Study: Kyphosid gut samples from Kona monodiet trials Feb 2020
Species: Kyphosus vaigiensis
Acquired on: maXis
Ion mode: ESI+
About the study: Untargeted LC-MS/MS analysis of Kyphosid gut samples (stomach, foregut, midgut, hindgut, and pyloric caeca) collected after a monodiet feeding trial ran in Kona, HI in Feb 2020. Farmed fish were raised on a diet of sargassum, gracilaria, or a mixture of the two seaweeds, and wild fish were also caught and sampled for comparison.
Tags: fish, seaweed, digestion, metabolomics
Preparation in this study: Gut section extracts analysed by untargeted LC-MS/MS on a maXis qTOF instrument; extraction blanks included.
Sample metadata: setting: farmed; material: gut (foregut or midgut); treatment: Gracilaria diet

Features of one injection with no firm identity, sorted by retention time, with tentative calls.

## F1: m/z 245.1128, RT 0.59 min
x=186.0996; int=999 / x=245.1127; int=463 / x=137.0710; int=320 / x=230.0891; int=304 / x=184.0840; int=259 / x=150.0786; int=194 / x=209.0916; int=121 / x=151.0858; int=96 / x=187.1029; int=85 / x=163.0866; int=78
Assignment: [M+H]+ of C10H16N2O5, probably Palythine, COC1=C(NCC(=O)O)CC(O)(CO)CC1=N.
Peak formulas, by exact mass: 245.1127 C10H17N2O5+ precursor; 184.0840 C8H12N2O3+•; 163.0866 C9H11N2O+ loss of CH6O4; 150.0786 C8H10N2O+•; 137.0710 C7H9N2O+
Possible structures for C10H16N2O5 [M+H]+ (probability): 81% Palythine, COC1=C(NCC(=O)O)CC(O)(CO)CC1=N; 19% other

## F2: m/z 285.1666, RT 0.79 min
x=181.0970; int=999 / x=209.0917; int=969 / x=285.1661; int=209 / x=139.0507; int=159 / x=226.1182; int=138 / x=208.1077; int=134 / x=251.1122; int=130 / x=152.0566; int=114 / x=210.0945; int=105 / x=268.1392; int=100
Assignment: Ion formula probably C11H21N6O3+.
Peak formulas, by exact mass: 285.1661 C11H21N6O3+ precursor; 226.1182 C8H14N6O2+•; 208.1077 C8H12N6O+•; 181.0970 C9H13N2O2+; 152.0566 C5H6N5O+; 139.0507 C6H7N2O2+
Possible structures for C11H20N6O3 [M+H]+ (probability): 17% N=C(N)NCCCC1NC(=O)C(CCC(N)=O)NC1=O (in silico); 83% other

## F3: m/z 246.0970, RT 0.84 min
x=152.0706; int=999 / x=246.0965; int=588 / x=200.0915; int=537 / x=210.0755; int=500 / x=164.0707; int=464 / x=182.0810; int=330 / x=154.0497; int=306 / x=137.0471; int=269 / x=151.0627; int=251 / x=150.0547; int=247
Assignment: [M+H]+ of C10H15NO6; best candidate, uncertain: Mycosporine glycine, COC1=C(NCC(=O)O)CC(O)(CO)CC1=O.
Peak formulas, by exact mass: 246.0965 C10H16NO6+ precursor; 200.0915 C9H14NO4+ loss of CH2O2; 182.0810 C9H12NO3+ loss of CH2O2 + H2O; 164.0707 C9H10NO2+ loss of CH6O4; 154.0497 C7H8NO3+ loss of C3H8O3; 152.0706 C8H10NO2+ loss of C2H6O4; 151.0627 C8H9NO2+•; 150.0547 C8H8NO2+ loss of C2H8O4; 137.0471 C7H7NO2+•
Possible structures for C10H15NO6 [M+H]+ (probability): 56% Mycosporine glycine, COC1=C(NCC(=O)O)CC(O)(CO)CC1=O; 44% other

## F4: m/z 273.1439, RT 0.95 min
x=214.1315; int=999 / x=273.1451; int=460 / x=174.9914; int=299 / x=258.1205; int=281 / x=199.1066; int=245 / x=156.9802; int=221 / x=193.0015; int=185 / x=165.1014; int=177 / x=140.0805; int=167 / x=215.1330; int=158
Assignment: [M+H]+ of C12H20N2O5; best candidate, uncertain: CCNC1=C(OC)C(=NCC(=O)O)CC(O)(CO)C1.

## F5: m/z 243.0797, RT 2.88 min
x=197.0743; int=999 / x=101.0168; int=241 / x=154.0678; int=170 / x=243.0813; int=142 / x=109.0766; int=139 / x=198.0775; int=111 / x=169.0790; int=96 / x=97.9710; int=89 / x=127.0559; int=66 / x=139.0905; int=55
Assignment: Neutral losses: CH2O2 to 197.0743. By mass alone: 109.0766 C6H9N2+. Candidate ion formulas, none certain: C10H15N2O3S+, score 0.47. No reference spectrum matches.

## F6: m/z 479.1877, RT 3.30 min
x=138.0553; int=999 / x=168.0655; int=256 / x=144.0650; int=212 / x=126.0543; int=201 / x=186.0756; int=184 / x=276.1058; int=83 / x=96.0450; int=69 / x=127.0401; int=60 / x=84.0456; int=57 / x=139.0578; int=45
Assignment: By mass alone: 138.0553 C7H8NO2+, 96.0450 C5H6NO+. No formula scored well. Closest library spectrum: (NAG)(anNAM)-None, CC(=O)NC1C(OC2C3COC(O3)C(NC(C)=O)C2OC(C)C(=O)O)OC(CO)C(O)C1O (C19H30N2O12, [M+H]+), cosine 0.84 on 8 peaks; too weak to name it.

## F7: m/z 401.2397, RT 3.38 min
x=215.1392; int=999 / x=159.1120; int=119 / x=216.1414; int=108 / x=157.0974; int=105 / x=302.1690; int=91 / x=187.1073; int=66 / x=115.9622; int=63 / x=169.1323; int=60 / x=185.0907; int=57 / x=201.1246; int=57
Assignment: Ion formula probably C18H33N4O6+. A better scan would help confirm this.
Peak formulas, by exact mass: 215.1392 C10H19N2O3+; 201.1246 C9H17N2O3+; 187.1073 C8H15N2O3+; 157.0974 C7H13N2O2+

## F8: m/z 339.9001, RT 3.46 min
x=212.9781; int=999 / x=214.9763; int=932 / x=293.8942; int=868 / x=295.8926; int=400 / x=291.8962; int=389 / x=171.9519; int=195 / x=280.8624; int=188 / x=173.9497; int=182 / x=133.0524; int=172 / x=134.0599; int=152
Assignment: Likely inorganic or metal-containing ion.

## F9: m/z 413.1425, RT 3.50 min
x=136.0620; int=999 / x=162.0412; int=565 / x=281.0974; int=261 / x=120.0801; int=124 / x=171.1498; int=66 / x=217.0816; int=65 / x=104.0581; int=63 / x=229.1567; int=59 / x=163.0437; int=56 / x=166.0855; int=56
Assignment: [M+H]+ of C15H20N6O8, probably N6-Threonylcarbamoyladenosine, CC(O)C(NC(=O)Nc1ncnc2c1ncn2C1OC(CO)C(O)C1O)C(=O)O. Class: Purine nucleosides.
Peak formulas, by exact mass: 136.0620 C5H6N5+ protonated adenine
Possible structures for C15H20N6O8 [M+H]+ (probability): 72% N6-Threonylcarbamoyladenosine, CC(O)C(NC(=O)Nc1ncnc2c1ncn2C1OC(CO)C(O)C1O)C(=O)O; 28% other

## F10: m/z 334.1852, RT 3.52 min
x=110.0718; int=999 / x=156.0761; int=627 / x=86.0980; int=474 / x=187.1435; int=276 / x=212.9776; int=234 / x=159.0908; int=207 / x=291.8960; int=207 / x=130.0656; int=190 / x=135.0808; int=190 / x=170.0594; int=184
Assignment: By mass alone: 135.0808 C9H11O+, 130.0656 C9H8N+, 110.0718 C5H8N3+. Possible markers: 130.0656 (indole methylene), 110.0718 (histidine immonium). No formula scored well. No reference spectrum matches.

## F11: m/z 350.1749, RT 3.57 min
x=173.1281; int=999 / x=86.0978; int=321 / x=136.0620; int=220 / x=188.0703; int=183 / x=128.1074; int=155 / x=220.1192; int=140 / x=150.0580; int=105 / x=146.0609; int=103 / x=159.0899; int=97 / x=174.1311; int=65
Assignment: Tentatively Ile-Ser-Met, CCC(C)C(N)C(=O)NC(CO)C(=O)NC(CCSC)C(=O)O or a related isomer (C14H27N3O5S, [M+H]+). A better scan would help confirm this.
Peak formulas, by exact mass: 220.1192 C9H18NO5+; 188.0703 C11H10NO2+; 173.1281 C8H17N2O2+; 150.0580 C5H12NO2S+; 146.0609 C9H8NO+; 128.1074 C7H14NO+

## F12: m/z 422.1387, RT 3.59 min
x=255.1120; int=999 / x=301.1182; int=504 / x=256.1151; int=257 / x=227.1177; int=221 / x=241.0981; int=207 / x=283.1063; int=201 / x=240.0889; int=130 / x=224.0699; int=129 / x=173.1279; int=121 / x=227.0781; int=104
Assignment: Likely formula C19H23N3O6S ([M+H]+, ion C19H24N3O6S+).

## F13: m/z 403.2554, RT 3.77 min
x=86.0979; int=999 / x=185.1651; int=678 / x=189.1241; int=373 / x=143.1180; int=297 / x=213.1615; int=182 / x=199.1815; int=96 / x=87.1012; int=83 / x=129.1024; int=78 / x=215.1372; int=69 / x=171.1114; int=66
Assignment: Likely formula C18H34N4O6 ([M+H]+, ion C18H35N4O6+). A better scan would help confirm this.
Peak formulas, by exact mass: 199.1815 C11H23N2O+; 189.1241 C8H17N2O3+; 185.1651 C10H21N2O+; 143.1180 C7H15N2O+; 129.1024 C6H13N2O+

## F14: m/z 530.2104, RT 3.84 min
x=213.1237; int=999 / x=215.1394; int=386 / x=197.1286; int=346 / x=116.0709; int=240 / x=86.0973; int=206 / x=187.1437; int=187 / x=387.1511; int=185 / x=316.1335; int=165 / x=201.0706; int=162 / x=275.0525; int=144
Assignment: By mass alone: 116.0709 C5H10NO2+. No formula scored well. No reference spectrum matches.

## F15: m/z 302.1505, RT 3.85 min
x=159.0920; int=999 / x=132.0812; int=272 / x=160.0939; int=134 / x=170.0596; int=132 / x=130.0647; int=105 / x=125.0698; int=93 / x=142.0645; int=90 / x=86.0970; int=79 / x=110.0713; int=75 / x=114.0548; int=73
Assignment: Tentatively trp-pro, NC(Cc1c[nH]c2ccccc12)C(=O)N1CCCC1C(=O)O or a related isomer (C16H19N3O3, [M+H]+). A better scan would help confirm this.
Peak formulas, by exact mass: 159.0920 C10H11N2+; 132.0812 C9H10N+; 130.0647 C9H8N+; 114.0548 C5H8NO2+; 110.0713 C5H8N3+; 86.0970 C5H12N+
Possible structures for C16H19N3O3 [M+H]+ (probability): 63% trp-pro, NC(Cc1c[nH]c2ccccc12)C(=O)N1CCCC1C(=O)O; 37% other

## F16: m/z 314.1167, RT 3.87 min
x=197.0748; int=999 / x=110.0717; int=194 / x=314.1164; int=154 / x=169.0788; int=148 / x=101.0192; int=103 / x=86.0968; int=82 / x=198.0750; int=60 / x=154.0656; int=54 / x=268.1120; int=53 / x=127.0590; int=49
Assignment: Candidate ion formulas, none certain: C13H20N3O4S+, score 0.86. The first would be C13H19N3O4S as [M+H]+. Under C13H20N3O4S+: fragment formulas: 268.1120 C12H18N3O2S+, 197.0748 C9H13N2OS+, 127.0590 C7H11S+, 110.0717 C5H8N3+, 86.0968 C5H12N+. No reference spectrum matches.

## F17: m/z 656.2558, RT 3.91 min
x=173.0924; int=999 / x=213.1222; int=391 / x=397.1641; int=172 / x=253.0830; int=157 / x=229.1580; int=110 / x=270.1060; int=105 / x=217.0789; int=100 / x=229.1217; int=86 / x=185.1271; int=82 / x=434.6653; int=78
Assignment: By mass alone: 173.0924 C7H13N2O3+. No formula scored well. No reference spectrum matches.

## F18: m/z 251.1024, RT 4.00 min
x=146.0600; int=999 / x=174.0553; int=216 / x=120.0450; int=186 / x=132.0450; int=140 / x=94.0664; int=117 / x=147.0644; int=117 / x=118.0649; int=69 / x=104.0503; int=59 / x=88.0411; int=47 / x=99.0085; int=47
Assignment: [M+H]+ of C12H14N2O4, probably 2-acetamido-4-(2-aminophenyl)-4-oxobutanoic acid, CC(=O)NC(CC(=O)c1ccccc1N)C(=O)O. Class: Organooxygen compounds.
Peak formulas, by exact mass: 174.0553 C10H8NO2+ loss of C2H7NO2; 146.0600 C9H8NO+; 132.0450 C8H6NO+; 120.0450 C7H6NO+ (*C(=O)c1ccccc1N); 118.0649 C8H8N+; 104.0503 C7H6N+; 99.0085 C4H3O3+
Possible structures for C12H14N2O4 [M+H]+ (probability): 85% 2-acetamido-4-(2-aminophenyl)-4-oxobutanoic acid, CC(=O)NC(CC(=O)c1ccccc1N)C(=O)O; 15% other

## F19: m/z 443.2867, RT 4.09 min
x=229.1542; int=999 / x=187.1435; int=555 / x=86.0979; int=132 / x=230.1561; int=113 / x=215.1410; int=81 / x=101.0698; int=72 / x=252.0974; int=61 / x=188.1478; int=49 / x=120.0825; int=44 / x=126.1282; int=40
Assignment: Composition C21H39N4O6+; not identified further. A better scan would help confirm this.

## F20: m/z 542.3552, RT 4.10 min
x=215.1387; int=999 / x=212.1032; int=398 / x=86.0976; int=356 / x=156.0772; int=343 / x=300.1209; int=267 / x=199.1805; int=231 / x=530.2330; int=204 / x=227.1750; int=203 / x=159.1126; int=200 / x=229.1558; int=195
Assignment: Ion formula probably C26H48N5O7+.
Peak formulas, by exact mass: 229.1558 C11H21N2O3+; 212.1032 C9H14N3O3+; 199.1805 C11H23N2O+; 159.1126 C7H15N2O2+; 156.0772 C6H10N3O2+; 86.0976 C5H12N+

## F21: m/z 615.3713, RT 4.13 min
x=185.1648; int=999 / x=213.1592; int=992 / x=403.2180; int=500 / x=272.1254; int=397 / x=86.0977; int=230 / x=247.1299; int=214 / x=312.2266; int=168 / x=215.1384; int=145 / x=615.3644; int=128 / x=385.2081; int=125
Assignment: Ion formula probably C28H51N6O9+.
Peak formulas, by exact mass: 272.1254 C11H18N3O5+; 247.1299 C10H19N2O5+; 185.1648 C10H21N2O+

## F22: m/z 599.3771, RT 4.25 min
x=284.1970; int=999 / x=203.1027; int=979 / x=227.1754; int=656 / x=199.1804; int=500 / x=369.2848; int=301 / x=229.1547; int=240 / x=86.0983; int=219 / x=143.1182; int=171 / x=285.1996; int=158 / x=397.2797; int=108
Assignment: Likely formula C28H50N6O8 ([M+H]+, ion C28H51N6O8+).
Peak formulas, by exact mass: 284.1970 C14H26N3O3+; 229.1547 C11H21N2O3+; 227.1754 C12H23N2O2+; 203.1027 C8H15N2O4+; 199.1804 C11H23N2O+; 143.1182 C7H15N2O+

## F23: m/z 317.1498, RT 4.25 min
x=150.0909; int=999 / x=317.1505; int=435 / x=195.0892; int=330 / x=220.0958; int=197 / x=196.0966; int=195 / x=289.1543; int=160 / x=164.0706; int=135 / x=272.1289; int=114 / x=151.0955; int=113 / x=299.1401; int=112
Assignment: Neutral losses: H2O to 299.1401, CH3NO to 272.1289. No formula scored well. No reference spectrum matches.

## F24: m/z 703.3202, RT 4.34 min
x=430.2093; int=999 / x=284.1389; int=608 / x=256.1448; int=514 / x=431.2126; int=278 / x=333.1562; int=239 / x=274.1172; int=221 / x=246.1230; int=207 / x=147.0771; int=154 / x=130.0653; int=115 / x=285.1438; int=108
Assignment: Likely NC(=O)CCC(NC(=O)C(Cc1c[nH]c2ccccc12)NC(=O)C1CCCN1C(=O)C(Cc1c[nH]c2ccccc12)NC(=O)C(N)CO)C(=O)O or a close isomer (C35H42N8O8, [M+H]+).
Peak formulas, by exact mass: 430.2093 C21H28N5O5+; 284.1389 C14H16N6O+•; 256.1448 C15H18N3O+; 246.1230 C11H14N6O+•; 147.0771 C5H11N2O3+; 130.0653 C9H8N+
Possible structures for C35H42N8O8 [M+H]+ (probability): 73% NC(=O)CCC(NC(=O)C(Cc1c[nH]c2ccccc12)NC(=O)C1CCCN1C(=O)C(Cc1c[nH]c2ccccc12)NC(=O)C(N)CO)C(=O)O; 27% other

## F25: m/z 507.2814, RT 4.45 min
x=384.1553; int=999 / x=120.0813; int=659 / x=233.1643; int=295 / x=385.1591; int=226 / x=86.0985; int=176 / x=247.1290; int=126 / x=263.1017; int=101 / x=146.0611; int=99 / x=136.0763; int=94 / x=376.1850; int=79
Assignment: Ion formula probably C25H39N4O7+.

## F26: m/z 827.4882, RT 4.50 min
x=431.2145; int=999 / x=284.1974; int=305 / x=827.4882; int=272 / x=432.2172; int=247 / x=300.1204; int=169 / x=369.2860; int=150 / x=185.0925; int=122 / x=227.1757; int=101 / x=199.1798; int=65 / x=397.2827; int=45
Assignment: Ion formula probably C38H67N8O12+.
Peak formulas, by exact mass: 827.4882 C38H67N8O12+ precursor; 284.1974 C14H26N3O3+; 227.1757 C12H23N2O2+; 185.0925 C8H13N2O3+

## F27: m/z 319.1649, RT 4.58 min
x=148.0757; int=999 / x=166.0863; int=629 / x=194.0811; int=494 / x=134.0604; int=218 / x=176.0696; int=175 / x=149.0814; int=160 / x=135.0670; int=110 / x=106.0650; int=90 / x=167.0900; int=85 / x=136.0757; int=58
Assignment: Likely formula C17H22N2O4 ([M+H]+, ion C17H23N2O4+).
Peak formulas, by exact mass: 194.0811 C10H12NO3+; 166.0863 C9H12NO2+; 148.0757 C9H10NO+; 136.0757 C8H10NO+; 134.0604 C8H8NO+; 106.0650 C7H8N+

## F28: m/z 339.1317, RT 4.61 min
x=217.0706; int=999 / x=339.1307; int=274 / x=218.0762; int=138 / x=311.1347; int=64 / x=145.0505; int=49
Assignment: Likely formula C17H20N2O4 ([M+Na]+, ion C17H20N2NaO4+). This ion alone may not settle the call.
Peak formulas, by exact mass: 339.1307 C17H20N2NaO4+ precursor; 217.0706 C10H12NNaO3+•; 145.0505 C6H9O4+

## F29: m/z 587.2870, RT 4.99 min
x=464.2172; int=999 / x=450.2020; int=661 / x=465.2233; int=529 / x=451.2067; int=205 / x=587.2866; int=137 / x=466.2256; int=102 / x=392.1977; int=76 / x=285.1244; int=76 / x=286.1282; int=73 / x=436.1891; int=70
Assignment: Likely formula C33H38N4O6 ([M+H]+, ion C33H39N4O6+).

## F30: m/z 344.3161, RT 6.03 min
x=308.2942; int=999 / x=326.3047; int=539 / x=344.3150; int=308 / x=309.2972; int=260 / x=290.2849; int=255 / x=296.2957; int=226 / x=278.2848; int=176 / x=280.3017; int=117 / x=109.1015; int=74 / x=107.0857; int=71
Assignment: Neutral losses: 3 H2O to 290.2849, CH2O2 + H2O to 280.3017. By mass alone: 109.1015 C8H13+, 107.0857 C8H11+. No formula scored well. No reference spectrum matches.

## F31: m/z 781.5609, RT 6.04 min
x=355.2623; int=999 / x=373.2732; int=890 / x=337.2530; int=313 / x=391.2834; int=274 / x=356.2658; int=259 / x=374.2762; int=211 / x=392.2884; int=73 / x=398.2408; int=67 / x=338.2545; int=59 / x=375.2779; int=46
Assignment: Ion formula probably C48H77O8+. This ion alone may not settle the call.

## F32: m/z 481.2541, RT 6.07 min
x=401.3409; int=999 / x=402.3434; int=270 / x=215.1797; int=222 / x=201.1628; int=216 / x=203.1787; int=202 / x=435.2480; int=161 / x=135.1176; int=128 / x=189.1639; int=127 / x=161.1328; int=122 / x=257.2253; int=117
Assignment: By mass alone: 161.1328 C12H17+, 135.1176 C10H15+. No formula scored well. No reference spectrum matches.

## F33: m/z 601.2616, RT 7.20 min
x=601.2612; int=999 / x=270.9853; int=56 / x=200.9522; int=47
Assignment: Ion formula probably C30H42NaO11+. A better scan would help confirm this.
Peak formulas, by exact mass: 601.2612 C30H42NaO11+ precursor; 200.9522 C2HO11+

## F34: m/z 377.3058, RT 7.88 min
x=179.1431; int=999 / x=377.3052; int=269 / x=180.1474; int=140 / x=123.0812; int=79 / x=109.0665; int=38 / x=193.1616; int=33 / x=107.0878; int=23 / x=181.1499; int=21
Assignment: Ion formula probably C24H41O3+. A better scan would help confirm this.
Peak formulas, by exact mass: 377.3052 C24H41O3+ precursor; 179.1431 C12H19O+; 123.0812 C8H11O+
Possible structures for C24H40O3 [M+H]+ (probability): 13% CCCCCc1oc(C=CCCCCCCCCCCC(=O)O)c(C)c1C (in silico); 87% other
